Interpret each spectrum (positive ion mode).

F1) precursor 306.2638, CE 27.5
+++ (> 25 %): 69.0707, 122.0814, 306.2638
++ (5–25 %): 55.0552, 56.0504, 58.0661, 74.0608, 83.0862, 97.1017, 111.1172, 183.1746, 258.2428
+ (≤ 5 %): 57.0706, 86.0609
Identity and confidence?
Ion formula probably C16H36NO4+.
Candidates for C16H35NO4 [M+H]+, with the chance of each: 2-hydroxy-N,N-bis(2-hydroxyethyl)dodecan-1-amine oxide, CCCCCCCCCCC(O)C[N+]([O-])(CCO)CCO, p=0.16; [O-][N+](CCO)(CCO)CCCCCCCCCCCCO (in silico), p=0.12; other, p=0.72
Peaks: 55.0552 C4H7+; 56.0504 C3H6N+; 57.0706 C4H9+; 58.0661 C3H8N+; 69.0707 C5H9+; 74.0608 C3H8NO+; 83.0862 C6H11+; 86.0609 C4H8NO+; 97.1017 C7H13+; 111.1172 C8H15+; 122.0814 C4H12NO3+; 258.2428 C15H32NO2+ loss of CH4O2; 306.2638 precursor

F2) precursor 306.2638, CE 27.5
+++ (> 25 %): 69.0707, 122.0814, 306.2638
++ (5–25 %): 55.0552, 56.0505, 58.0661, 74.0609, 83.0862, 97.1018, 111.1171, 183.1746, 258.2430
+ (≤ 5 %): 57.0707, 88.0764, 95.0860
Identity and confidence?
Ion formula probably C16H36NO4+.
Candidates for C16H35NO4 [M+H]+, with the chance of each: 2-hydroxy-N,N-bis(2-hydroxyethyl)dodecan-1-amine oxide, CCCCCCCCCCC(O)C[N+]([O-])(CCO)CCO, p=0.16; [O-][N+](CCO)(CCO)CCCCCCCCCCCCO (in silico), p=0.12; other, p=0.72
Peaks: 55.0552 C4H7+; 56.0505 C3H6N+; 57.0707 C4H9+; 58.0661 C3H8N+; 69.0707 C5H9+; 74.0609 C3H8NO+; 83.0862 C6H11+; 88.0764 C4H10NO+; 95.0860 C7H11+; 97.1018 C7H13+; 111.1171 C8H15+; 122.0814 C4H12NO3+; 258.2430 C15H32NO2+ loss of CH4O2; 306.2638 precursor

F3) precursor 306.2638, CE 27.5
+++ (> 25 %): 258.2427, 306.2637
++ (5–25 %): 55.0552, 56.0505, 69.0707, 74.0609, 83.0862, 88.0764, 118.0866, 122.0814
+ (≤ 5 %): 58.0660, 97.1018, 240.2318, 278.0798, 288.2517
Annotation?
Ion C16H36NO4+, likely [M+H]+ of C16H35NO4; structure open.
Candidates for C16H35NO4 [M+H]+, with the chance of each: [O-][N+](CCO)(CCO)CCCCCCCCCCCCO (in silico), p=0.10; 2-hydroxy-N,N-bis(2-hydroxyethyl)dodecan-1-amine oxide, CCCCCCCCCCC(O)C[N+]([O-])(CCO)CCO, p=0.09; other, p=0.81
Peaks: 55.0552 C4H7+; 56.0505 C3H6N+; 58.0660 C3H8N+; 69.0707 C5H9+; 74.0609 C3H8NO+; 83.0862 C6H11+; 88.0764 C4H10NO+; 97.1018 C7H13+; 118.0866 C5H12NO2+; 122.0814 C4H12NO3+; 240.2318 C15H30NO+ loss of CH6O3; 258.2427 C15H32NO2+ loss of CH4O2; 306.2637 precursor

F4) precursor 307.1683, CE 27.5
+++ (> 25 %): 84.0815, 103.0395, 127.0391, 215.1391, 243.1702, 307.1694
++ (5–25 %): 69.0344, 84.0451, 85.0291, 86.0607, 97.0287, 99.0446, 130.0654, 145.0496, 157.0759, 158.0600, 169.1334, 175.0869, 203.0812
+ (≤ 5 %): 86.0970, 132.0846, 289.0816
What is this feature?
Ranked ion formulas (unconfirmed): C13H27N2O4S+ 0.55. Top candidate: [M+H]+ of C13H26N2O4S. Under C13H27N2O4S+: peaks explained: 243.1702 C12H23N2O3+, 215.1391 C10H19N2O3+, 175.0869 C10H11N2O+, 169.1334 C9H17N2O+, 158.0600 C10H8NO+, 157.0759 C10H9N2+, 145.0496 C6H9O4+, 132.0846 C6H14NS+, 130.0654 C9H8N+, 127.0391 C6H7O3+, 103.0395 C4H7O3+, 99.0446 C5H7O2+, 97.0287 C5H5O2+, 86.0970 C5H12N+, 86.0607 C4H8NO+, 85.0291 C4H5O2+, 84.0815 C5H10N+, 84.0451 C4H6NO+, 69.0344 C4H5O+. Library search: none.

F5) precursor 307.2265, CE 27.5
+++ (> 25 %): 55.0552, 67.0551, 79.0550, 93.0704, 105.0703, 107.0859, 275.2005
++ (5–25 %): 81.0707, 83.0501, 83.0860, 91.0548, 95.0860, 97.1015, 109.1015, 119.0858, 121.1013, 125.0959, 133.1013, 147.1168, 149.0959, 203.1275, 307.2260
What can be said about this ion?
A weak lead: FA 18:4;O methyl ester, C19H30O3, [M+H]+.
Peaks: 55.0552 C4H7+; 67.0551 C5H7+; 79.0550 C6H7+; 81.0707 C6H9+; 83.0501 C5H7O+; 83.0860 C6H11+; 91.0548 C7H7+; 93.0704 C7H9+; 95.0860 C7H11+; 97.1015 C7H13+; 105.0703 C8H9+; 107.0859 C8H11+; 109.1015 C8H13+; 119.0858 C9H11+; 121.1013 C9H13+; 125.0959 C8H13O+; 133.1013 C10H13+; 147.1168 C11H15+; 149.0959 C10H13O+; 275.2005 C18H27O2+ loss of CH4O; 307.2260 precursor

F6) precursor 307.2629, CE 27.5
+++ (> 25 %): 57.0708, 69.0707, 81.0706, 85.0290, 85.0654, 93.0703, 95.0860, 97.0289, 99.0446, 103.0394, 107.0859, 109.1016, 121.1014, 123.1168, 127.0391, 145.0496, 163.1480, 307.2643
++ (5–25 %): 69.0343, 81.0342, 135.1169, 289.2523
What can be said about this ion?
Precursor loses H2O to 289.2523. Small ions: 163.1480 C12H19+, 135.1169 C10H15+, 123.1168 C9H15+, 121.1014 C9H13+, 109.1016 C8H13+, 107.0859 C8H11+, 103.0394 C4H7O3+, 99.0446 C5H7O2+, 97.0289 C5H5O2+, 95.0860 C7H11+, 93.0703 C7H9+, 85.0654 C5H9O+, 85.0290 C4H5O2+. No confident formula. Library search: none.

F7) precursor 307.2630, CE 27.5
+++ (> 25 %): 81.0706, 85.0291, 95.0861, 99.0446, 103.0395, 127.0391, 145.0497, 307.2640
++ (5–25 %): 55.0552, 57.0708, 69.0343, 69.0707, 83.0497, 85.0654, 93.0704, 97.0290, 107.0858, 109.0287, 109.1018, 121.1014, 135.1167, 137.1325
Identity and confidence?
Small ions: 137.1325 C10H17+, 135.1167 C10H15+, 121.1014 C9H13+, 109.1018 C8H13+, 109.0287 C6H5O2+, 107.0858 C8H11+, 103.0395 C4H7O3+, 99.0446 C5H7O2+, 97.0290 C5H5O2+, 95.0861 C7H11+, 93.0704 C7H9+, 85.0654 C5H9O+, 85.0291 C4H5O2+, 83.0497 C5H7O+. No confident formula. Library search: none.

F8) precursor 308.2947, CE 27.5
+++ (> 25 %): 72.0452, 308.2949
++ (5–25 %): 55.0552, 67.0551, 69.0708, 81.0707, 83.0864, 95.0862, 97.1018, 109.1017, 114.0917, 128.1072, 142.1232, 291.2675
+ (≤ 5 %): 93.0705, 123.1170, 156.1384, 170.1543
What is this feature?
A weak lead: FA 18:2 amide of dimethylamine, C20H37NO, [M+H]+.
Peaks: 55.0552 C4H7+; 67.0551 C5H7+; 69.0708 C5H9+; 72.0452 C3H6NO+; 81.0707 C6H9+; 83.0864 C6H11+; 93.0705 C7H9+; 95.0862 C7H11+; 97.1018 C7H13+; 109.1017 C8H13+; 114.0917 C6H12NO+; 123.1170 C9H15+; 128.1072 C7H14NO+; 142.1232 C8H16NO+; 156.1384 C9H18NO+; 170.1543 C10H20NO+; 308.2949 precursor

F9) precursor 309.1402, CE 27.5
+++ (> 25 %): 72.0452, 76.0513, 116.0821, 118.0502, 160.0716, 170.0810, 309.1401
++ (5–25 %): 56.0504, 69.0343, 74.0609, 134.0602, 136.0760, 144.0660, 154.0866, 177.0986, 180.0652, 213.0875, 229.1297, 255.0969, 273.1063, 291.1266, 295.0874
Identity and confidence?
Precursor loses C5H8O4 to 177.0986. Small ions: 154.0866 C8H12NO2+, 144.0660 C6H10NO3+, 136.0760 C8H10NO+, 118.0502 C4H8NO3+, 116.0821 C4H10N3O+. No confident formula. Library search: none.

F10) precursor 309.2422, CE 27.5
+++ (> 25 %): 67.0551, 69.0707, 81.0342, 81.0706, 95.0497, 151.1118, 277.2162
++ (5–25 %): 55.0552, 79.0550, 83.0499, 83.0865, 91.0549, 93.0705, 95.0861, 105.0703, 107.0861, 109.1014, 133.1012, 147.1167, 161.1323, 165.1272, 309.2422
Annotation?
A weak lead: FA 18:3;O methyl ester, C19H32O3, [M+H]+.
Peaks: 55.0552 C4H7+; 67.0551 C5H7+; 69.0707 C5H9+; 79.0550 C6H7+; 81.0342 C5H5O+; 81.0706 C6H9+; 83.0499 C5H7O+; 83.0865 C6H11+; 91.0549 C7H7+; 93.0705 C7H9+; 95.0497 C6H7O+; 95.0861 C7H11+; 105.0703 C8H9+; 107.0861 C8H11+; 109.1014 C8H13+; 133.1012 C10H13+; 147.1167 C11H15+; 151.1118 C10H15O+; 161.1323 C12H17+; 165.1272 C11H17O+; 277.2162 C18H29O2+ loss of CH4O; 309.2422 precursor

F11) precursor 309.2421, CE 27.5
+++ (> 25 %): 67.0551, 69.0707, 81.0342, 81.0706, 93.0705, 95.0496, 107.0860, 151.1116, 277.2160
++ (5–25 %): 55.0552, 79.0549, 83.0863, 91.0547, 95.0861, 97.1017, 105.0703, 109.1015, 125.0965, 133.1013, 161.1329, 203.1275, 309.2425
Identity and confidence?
A weak lead: FA 18:3;O methyl ester, C19H32O3, [M+H]+.
Peaks: 55.0552 C4H7+; 67.0551 C5H7+; 69.0707 C5H9+; 79.0549 C6H7+; 81.0342 C5H5O+; 81.0706 C6H9+; 83.0863 C6H11+; 91.0547 C7H7+; 93.0705 C7H9+; 95.0496 C6H7O+; 95.0861 C7H11+; 97.1017 C7H13+; 105.0703 C8H9+; 107.0860 C8H11+; 109.1015 C8H13+; 125.0965 C8H13O+; 133.1013 C10H13+; 151.1116 C10H15O+; 161.1329 C12H17+; 277.2160 C18H29O2+ loss of CH4O; 309.2425 precursor

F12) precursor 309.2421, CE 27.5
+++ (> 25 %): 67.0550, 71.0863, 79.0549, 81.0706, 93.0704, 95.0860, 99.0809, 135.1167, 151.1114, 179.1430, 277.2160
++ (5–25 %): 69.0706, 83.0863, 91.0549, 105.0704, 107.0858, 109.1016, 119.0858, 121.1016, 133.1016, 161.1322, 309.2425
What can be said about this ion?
A weak lead: FA 18:3;O methyl ester, C19H32O3, [M+H]+.
Peaks: 67.0550 C5H7+; 69.0706 C5H9+; 71.0863 C5H11+; 79.0549 C6H7+; 81.0706 C6H9+; 83.0863 C6H11+; 91.0549 C7H7+; 93.0704 C7H9+; 95.0860 C7H11+; 99.0809 C6H11O+; 105.0704 C8H9+; 107.0858 C8H11+; 109.1016 C8H13+; 119.0858 C9H11+; 121.1016 C9H13+; 133.1016 C10H13+; 135.1167 C10H15+; 151.1114 C10H15O+; 161.1322 C12H17+; 179.1430 C12H19O+; 277.2160 C18H29O2+ loss of CH4O; 309.2425 precursor

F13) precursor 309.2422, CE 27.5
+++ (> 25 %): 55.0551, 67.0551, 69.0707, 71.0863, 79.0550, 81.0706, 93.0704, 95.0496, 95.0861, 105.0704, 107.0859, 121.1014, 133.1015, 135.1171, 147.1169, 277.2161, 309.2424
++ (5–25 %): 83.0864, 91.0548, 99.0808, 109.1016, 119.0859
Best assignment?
A weak lead: FA 18:3;O methyl ester, C19H32O3, [M+H]+.
Peaks: 55.0551 C4H7+; 67.0551 C5H7+; 69.0707 C5H9+; 71.0863 C5H11+; 79.0550 C6H7+; 81.0706 C6H9+; 83.0864 C6H11+; 91.0548 C7H7+; 93.0704 C7H9+; 95.0496 C6H7O+; 95.0861 C7H11+; 99.0808 C6H11O+; 105.0704 C8H9+; 107.0859 C8H11+; 109.1016 C8H13+; 119.0859 C9H11+; 121.1014 C9H13+; 133.1015 C10H13+; 135.1171 C10H15+; 147.1169 C11H15+; 277.2161 C18H29O2+ loss of CH4O; 309.2424 precursor

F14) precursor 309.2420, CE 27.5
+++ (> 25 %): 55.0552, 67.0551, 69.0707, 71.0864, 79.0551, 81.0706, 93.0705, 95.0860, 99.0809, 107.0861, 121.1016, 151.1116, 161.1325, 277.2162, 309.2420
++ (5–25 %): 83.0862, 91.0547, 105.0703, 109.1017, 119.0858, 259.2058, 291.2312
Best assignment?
A weak lead: FA 18:3;O methyl ester, C19H32O3, [M+H]+.
Peaks: 55.0552 C4H7+; 67.0551 C5H7+; 69.0707 C5H9+; 71.0864 C5H11+; 79.0551 C6H7+; 81.0706 C6H9+; 83.0862 C6H11+; 91.0547 C7H7+; 93.0705 C7H9+; 95.0860 C7H11+; 99.0809 C6H11O+; 105.0703 C8H9+; 107.0861 C8H11+; 109.1017 C8H13+; 119.0858 C9H11+; 121.1016 C9H13+; 151.1116 C10H15O+; 161.1325 C12H17+; 259.2058 C18H27O+ loss of CH6O2; 277.2162 C18H29O2+ loss of CH4O; 309.2420 precursor

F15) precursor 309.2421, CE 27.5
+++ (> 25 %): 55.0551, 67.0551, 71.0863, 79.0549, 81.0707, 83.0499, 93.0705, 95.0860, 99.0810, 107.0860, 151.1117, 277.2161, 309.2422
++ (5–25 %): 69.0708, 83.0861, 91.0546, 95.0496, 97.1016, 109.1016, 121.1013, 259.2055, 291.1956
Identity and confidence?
A weak lead: FA 18:3;O methyl ester, C19H32O3, [M+H]+.
Peaks: 55.0551 C4H7+; 67.0551 C5H7+; 69.0708 C5H9+; 71.0863 C5H11+; 79.0549 C6H7+; 81.0707 C6H9+; 83.0499 C5H7O+; 83.0861 C6H11+; 91.0546 C7H7+; 93.0705 C7H9+; 95.0496 C6H7O+; 95.0860 C7H11+; 97.1016 C7H13+; 99.0810 C6H11O+; 107.0860 C8H11+; 109.1016 C8H13+; 121.1013 C9H13+; 151.1117 C10H15O+; 259.2055 C18H27O+ loss of CH6O2; 277.2161 C18H29O2+ loss of CH4O; 309.2422 precursor

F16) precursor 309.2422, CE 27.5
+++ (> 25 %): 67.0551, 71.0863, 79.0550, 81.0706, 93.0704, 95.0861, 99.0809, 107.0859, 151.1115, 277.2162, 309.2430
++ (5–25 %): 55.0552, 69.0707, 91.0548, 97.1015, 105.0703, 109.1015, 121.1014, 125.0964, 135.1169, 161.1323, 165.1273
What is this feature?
A weak lead: FA 18:3;O methyl ester, C19H32O3, [M+H]+.
Peaks: 55.0552 C4H7+; 67.0551 C5H7+; 69.0707 C5H9+; 71.0863 C5H11+; 79.0550 C6H7+; 81.0706 C6H9+; 91.0548 C7H7+; 93.0704 C7H9+; 95.0861 C7H11+; 97.1015 C7H13+; 99.0809 C6H11O+; 105.0703 C8H9+; 107.0859 C8H11+; 109.1015 C8H13+; 121.1014 C9H13+; 125.0964 C8H13O+; 135.1169 C10H15+; 151.1115 C10H15O+; 161.1323 C12H17+; 165.1273 C11H17O+; 277.2162 C18H29O2+ loss of CH4O; 309.2430 precursor

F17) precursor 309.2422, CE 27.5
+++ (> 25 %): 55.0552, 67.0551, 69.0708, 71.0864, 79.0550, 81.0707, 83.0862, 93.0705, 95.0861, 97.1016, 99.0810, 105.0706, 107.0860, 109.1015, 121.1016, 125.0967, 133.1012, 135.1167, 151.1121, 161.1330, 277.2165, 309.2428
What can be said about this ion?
A weak lead: FA 18:3;O methyl ester, C19H32O3, [M+H]+.
Peaks: 55.0552 C4H7+; 67.0551 C5H7+; 69.0708 C5H9+; 71.0864 C5H11+; 79.0550 C6H7+; 81.0707 C6H9+; 83.0862 C6H11+; 93.0705 C7H9+; 95.0861 C7H11+; 97.1016 C7H13+; 99.0810 C6H11O+; 105.0706 C8H9+; 107.0860 C8H11+; 109.1015 C8H13+; 121.1016 C9H13+; 125.0967 C8H13O+; 133.1012 C10H13+; 135.1167 C10H15+; 151.1121 C10H15O+; 161.1330 C12H17+; 277.2165 C18H29O2+ loss of CH4O; 309.2428 precursor

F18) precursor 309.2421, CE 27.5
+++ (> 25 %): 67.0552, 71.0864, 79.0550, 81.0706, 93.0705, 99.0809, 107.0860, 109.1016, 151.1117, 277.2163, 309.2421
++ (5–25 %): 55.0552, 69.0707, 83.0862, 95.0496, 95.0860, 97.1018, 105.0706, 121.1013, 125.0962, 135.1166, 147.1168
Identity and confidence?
A weak lead: FA 18:3;O methyl ester, C19H32O3, [M+H]+.
Peaks: 55.0552 C4H7+; 67.0552 C5H7+; 69.0707 C5H9+; 71.0864 C5H11+; 79.0550 C6H7+; 81.0706 C6H9+; 83.0862 C6H11+; 93.0705 C7H9+; 95.0496 C6H7O+; 95.0860 C7H11+; 97.1018 C7H13+; 99.0809 C6H11O+; 105.0706 C8H9+; 107.0860 C8H11+; 109.1016 C8H13+; 121.1013 C9H13+; 125.0962 C8H13O+; 135.1166 C10H15+; 147.1168 C11H15+; 151.1117 C10H15O+; 277.2163 C18H29O2+ loss of CH4O; 309.2421 precursor

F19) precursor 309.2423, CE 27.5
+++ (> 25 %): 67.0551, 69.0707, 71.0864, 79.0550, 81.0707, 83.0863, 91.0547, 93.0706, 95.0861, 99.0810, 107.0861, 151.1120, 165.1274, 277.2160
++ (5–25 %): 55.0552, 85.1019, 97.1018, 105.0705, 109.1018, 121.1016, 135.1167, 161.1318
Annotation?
A weak lead: FA 18:3;O methyl ester, C19H32O3, [M+H]+.
Peaks: 55.0552 C4H7+; 67.0551 C5H7+; 69.0707 C5H9+; 71.0864 C5H11+; 79.0550 C6H7+; 81.0707 C6H9+; 83.0863 C6H11+; 85.1019 C6H13+; 91.0547 C7H7+; 93.0706 C7H9+; 95.0861 C7H11+; 97.1018 C7H13+; 99.0810 C6H11O+; 105.0705 C8H9+; 107.0861 C8H11+; 109.1018 C8H13+; 121.1016 C9H13+; 135.1167 C10H15+; 151.1120 C10H15O+; 161.1318 C12H17+; 165.1274 C11H17O+; 277.2160 C18H29O2+ loss of CH4O

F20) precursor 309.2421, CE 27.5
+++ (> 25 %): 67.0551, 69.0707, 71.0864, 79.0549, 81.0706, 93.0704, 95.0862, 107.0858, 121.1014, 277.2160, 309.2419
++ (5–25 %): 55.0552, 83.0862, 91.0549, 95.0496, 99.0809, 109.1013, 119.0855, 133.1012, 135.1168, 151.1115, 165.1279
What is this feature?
A weak lead: FA 18:3;O methyl ester, C19H32O3, [M+H]+.
Peaks: 55.0552 C4H7+; 67.0551 C5H7+; 69.0707 C5H9+; 71.0864 C5H11+; 79.0549 C6H7+; 81.0706 C6H9+; 83.0862 C6H11+; 91.0549 C7H7+; 93.0704 C7H9+; 95.0496 C6H7O+; 95.0862 C7H11+; 99.0809 C6H11O+; 107.0858 C8H11+; 109.1013 C8H13+; 119.0855 C9H11+; 121.1014 C9H13+; 133.1012 C10H13+; 135.1168 C10H15+; 151.1115 C10H15O+; 165.1279 C11H17O+; 277.2160 C18H29O2+ loss of CH4O; 309.2419 precursor

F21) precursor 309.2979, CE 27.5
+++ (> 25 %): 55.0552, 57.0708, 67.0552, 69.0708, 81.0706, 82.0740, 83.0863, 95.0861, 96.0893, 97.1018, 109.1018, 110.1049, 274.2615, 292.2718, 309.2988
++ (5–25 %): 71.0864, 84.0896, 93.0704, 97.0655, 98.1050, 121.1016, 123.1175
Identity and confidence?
Precursor loses NH3 to 292.2718, H2O + NH3 to 274.2615. Small ions: 109.1018 C8H13+, 97.1018 C7H13+, 97.0655 C6H9O+, 95.0861 C7H11+, 93.0704 C7H9+, 81.0706 C6H9+. No confident formula. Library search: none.

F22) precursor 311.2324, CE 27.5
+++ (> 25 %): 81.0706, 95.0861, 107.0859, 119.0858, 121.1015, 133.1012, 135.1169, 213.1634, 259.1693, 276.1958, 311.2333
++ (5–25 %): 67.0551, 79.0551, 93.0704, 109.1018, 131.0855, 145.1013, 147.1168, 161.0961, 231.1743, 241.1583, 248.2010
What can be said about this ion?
Precursor loses H2O + NH3 to 276.1958. Ranked ion formulas (unconfirmed): C17H31N2O3+ 0.81. Top candidate: [M+H]+ of C17H30N2O3. Under C17H31N2O3+: assigned ions: 276.1958 C17H26NO2+, 248.2010 C16H26NO+, 231.1743 C16H23O+, 213.1634 C16H21+, 161.0961 C11H13O+, 147.1168 C11H15+, 145.1013 C11H13+, 135.1169 C10H15+, 133.1012 C10H13+, 131.0855 C10H11+, 121.1015 C9H13+, 119.0858 C9H11+, 109.1018 C8H13+, 107.0859 C8H11+, 95.0861 C7H11+, 93.0704 C7H9+, 81.0706 C6H9+, 79.0551 C6H7+, 67.0551 C5H7+. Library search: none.

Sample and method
Source given for the study: Astragalus membranaceus
MS platform: Q Exactive
Dataset: Reference metabolome of Astragalus membranaceus, several tissues, redundant spectra removed
